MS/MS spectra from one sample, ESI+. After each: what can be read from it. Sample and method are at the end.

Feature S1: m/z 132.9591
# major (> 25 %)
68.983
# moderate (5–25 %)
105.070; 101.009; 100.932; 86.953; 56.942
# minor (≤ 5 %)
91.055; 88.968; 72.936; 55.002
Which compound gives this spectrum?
Reads as inorganic or metal-containing ion. Confidence 0.80. RT = 615 s

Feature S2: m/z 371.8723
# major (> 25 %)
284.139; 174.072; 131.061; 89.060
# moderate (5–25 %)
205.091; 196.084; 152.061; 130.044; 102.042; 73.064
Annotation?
Unknown. RT = 680 s

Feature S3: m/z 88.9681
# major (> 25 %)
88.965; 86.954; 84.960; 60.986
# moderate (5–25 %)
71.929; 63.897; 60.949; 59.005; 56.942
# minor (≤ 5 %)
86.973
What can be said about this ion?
Reads as inorganic or metal-containing ion. Confidence 0.80. RT = 590 s

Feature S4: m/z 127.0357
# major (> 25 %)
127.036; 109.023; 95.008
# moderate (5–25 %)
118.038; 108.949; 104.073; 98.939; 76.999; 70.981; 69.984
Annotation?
Likely magnesium adduct ion: MgC3H7N2O2+. A better scan would help confirm this. Confidence 0.69. RT = 627 s

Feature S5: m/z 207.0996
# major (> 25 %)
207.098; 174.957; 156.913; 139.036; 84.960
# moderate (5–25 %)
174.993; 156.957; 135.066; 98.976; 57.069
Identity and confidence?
Precursor loses C5H8 to 139.036. RT = 594 s

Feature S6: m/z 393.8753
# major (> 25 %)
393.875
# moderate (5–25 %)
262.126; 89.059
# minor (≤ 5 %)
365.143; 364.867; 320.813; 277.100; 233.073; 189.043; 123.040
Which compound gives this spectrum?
Not annotated. RT = 688 s

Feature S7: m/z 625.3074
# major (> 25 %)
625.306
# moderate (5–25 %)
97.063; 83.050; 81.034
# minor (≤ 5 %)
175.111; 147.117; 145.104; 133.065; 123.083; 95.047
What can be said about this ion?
Unassigned. RT = 614 s

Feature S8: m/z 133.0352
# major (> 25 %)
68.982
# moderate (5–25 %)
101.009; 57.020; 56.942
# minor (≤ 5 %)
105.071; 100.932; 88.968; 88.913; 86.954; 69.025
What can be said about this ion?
Likely magnesium adduct ion: MgC3H9O4+. Confidence 0.74. RT = 580 s

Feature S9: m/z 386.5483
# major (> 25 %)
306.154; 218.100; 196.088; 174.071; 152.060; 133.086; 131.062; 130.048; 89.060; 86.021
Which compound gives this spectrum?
Not annotated. RT = 687 s

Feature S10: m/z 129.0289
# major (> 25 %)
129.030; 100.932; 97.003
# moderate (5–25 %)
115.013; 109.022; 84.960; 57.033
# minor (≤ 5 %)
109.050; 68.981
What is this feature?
Reads as inorganic or metal-containing ion. A better scan would help confirm this. Confidence 0.78. RT = 615 s

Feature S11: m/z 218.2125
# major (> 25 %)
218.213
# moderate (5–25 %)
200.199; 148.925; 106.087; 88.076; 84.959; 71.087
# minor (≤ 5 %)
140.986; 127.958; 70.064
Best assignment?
Tentatively 2-[2-hydroxyethyl(octyl)amino]ethanol, CCCCCCCCN(CCO)CCO (C12H27NO2, [M+H]+). Likely class: Organonitrogen compounds. A better scan would help confirm this. Confidence 0.54. RT = 587 s.
Peaks:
- m/z 218.213 C12H28NO2+ precursor
- m/z 106.087 C4H12NO2+
- m/z 88.076 C4H10NO+
- m/z 71.087 C5H11+
Candidates, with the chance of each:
- 2-[2-hydroxyethyl(octyl)amino]ethanol, CCCCCCCCN(CCO)CCO as [M+H]+ (54%)
- Dodecanoic acid, CCCCCCCCCCCC(=O)O as [M+NH4]+ (6%)
- other (40%)

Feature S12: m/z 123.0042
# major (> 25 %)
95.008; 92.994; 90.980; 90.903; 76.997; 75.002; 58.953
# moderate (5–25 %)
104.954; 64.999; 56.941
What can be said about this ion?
Reads as inorganic or metal-containing ion. A better scan would help confirm this. Confidence 0.78. RT = 594 s

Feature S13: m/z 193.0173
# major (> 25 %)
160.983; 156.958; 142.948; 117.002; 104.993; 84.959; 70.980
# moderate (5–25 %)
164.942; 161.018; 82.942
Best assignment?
Reads as inorganic or metal-containing ion. Confidence 0.65. RT = 578 s

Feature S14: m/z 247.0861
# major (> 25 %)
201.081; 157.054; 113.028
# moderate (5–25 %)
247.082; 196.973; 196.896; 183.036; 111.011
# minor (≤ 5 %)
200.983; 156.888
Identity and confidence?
Likely calcium adduct ion: CaC9H19O5+. Confidence 0.79. RT = 593 s

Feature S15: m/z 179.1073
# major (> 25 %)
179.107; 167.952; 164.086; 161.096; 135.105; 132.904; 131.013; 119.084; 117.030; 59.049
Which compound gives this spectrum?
C11H15O2+; most likely C11H14O2 as [M+H]+. No structure assigned. RT = 600 s

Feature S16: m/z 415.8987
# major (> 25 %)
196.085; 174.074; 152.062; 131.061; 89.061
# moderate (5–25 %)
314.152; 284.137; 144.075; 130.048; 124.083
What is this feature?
No annotation. RT = 701 s

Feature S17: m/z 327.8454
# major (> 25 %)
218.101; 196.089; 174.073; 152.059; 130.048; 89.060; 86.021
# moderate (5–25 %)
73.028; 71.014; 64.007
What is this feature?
Not annotated. RT = 659 s

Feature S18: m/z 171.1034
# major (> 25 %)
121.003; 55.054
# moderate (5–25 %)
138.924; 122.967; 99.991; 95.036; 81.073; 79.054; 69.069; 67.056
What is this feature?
No annotation. RT = 637 s

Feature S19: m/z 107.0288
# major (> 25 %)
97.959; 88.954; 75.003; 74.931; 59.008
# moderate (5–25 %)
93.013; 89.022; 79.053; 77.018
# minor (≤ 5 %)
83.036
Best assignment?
Precursor loses CH2O to 77.018, CH4O to 75.003. RT = 586 s

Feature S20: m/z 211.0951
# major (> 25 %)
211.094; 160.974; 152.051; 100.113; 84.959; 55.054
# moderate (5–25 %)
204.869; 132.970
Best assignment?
Ion formula C9H16NaO4+; adduct and structure open. This ion alone may not settle the call. Much of the strong signal is not assigned to this ion. RT = 632 s

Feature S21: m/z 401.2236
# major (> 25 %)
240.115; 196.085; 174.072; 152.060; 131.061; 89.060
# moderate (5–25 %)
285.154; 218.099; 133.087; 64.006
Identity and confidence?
Unassigned. RT = 693 s

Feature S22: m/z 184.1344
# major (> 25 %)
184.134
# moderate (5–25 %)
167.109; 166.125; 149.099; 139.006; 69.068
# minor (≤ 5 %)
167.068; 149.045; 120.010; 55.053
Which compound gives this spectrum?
Ion formula C10H18NO2+; adduct and structure open. RT = 600 s

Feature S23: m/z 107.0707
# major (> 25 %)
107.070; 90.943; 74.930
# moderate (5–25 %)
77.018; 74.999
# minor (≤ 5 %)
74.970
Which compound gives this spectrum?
Tentative composition C4H11O3+. RT = 597 s

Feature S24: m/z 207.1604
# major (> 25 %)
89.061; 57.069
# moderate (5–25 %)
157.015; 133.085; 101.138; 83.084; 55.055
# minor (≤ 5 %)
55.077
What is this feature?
Ion formula C10H23O4+; adduct and structure open. A better scan would help confirm this. RT = 629 s

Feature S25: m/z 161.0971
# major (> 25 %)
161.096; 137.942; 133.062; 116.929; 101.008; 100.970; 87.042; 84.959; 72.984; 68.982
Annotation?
Tentative composition C11H13O+. A better scan would help confirm this. Much of the strong signal is not assigned to this ion. RT = 606 s

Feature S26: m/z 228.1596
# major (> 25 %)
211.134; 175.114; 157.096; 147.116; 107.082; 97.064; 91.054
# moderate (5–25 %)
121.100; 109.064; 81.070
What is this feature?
Tentative composition C12H22NO3+. RT = 593 s

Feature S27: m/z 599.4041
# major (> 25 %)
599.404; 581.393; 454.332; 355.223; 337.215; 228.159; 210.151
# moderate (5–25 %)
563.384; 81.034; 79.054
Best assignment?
C30H55N4O8+; most likely C30H54N4O8 as [M+H]+. No structure assigned. A better scan would help confirm this. Confidence 0.91. RT = 630 s.
Peaks:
- m/z 599.404 C30H55N4O8+ precursor
- m/z 581.393 C30H53N4O7+ loss of H2O
- m/z 454.332 C29H44NO3+
- m/z 355.223 C18H31N2O5+
- m/z 228.159 C12H22NO3+
- m/z 81.034 C5H5O+
- m/z 79.054 C6H7+
Candidates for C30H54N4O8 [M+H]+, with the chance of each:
- O=C(O)CCCCC(=O)NCCCCCCNC(=O)CCCCC(=O)NCCCCCCNC(=O)CCCCC(=O)O (in silico) (11%)
- O=C(O)CCCCCNC(=O)CCCCCNC(=O)CCCCCNC(=O)CCCCCNC(=O)CCCCC(=O)O (5%)
- O=C(O)CCCCCNC(=O)CCCCCNC(=O)CCCCC(=O)NCCCCCC(=O)NCCCCCC(=O)O (3%)
- other (81%)

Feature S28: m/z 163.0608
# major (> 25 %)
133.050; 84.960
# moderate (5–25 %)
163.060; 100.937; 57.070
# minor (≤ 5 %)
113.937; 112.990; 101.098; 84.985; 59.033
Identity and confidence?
Tentative composition C6H11O5+. RT = 603 s

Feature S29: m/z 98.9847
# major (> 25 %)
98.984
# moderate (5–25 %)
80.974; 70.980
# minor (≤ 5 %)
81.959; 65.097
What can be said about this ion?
Reads as inorganic or metal-containing ion. Confidence 0.65. RT = 581 s

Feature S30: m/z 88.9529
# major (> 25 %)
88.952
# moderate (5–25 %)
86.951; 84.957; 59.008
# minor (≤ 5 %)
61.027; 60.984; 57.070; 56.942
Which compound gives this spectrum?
Reads as inorganic or metal-containing ion. Confidence 0.80. RT = 587 s

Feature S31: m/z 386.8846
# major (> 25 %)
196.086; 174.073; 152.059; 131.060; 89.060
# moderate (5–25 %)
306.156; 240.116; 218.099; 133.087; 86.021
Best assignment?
Not annotated. RT = 688 s

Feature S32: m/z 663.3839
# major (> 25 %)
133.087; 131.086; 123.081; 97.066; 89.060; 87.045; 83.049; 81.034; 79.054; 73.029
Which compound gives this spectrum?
No annotation. RT = 610 s

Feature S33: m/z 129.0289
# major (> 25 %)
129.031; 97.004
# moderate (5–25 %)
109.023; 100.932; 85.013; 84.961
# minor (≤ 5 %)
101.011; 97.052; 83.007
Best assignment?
Reads as inorganic or metal-containing ion. A better scan would help confirm this. Confidence 0.78. RT = 584 s

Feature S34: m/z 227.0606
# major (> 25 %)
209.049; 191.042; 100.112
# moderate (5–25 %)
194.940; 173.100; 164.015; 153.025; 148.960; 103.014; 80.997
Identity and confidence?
Tentatively OCC(O)CSc1ncnc2[nH]cnc12 (C8H10N4O2S, [M+H]+). RT = 635 s

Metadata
Sample origin: Mus musculus
Mass spectrometer: 6545 Q-TOF LC/MS
This injection: material: bronchoalveolar lavage fluid; health: healthy; treatment: untreated control; latitude and longitude as deposited: 40.00 N, 83.02 W; extract: chloroform-methanol-water (1:3:1)
Title: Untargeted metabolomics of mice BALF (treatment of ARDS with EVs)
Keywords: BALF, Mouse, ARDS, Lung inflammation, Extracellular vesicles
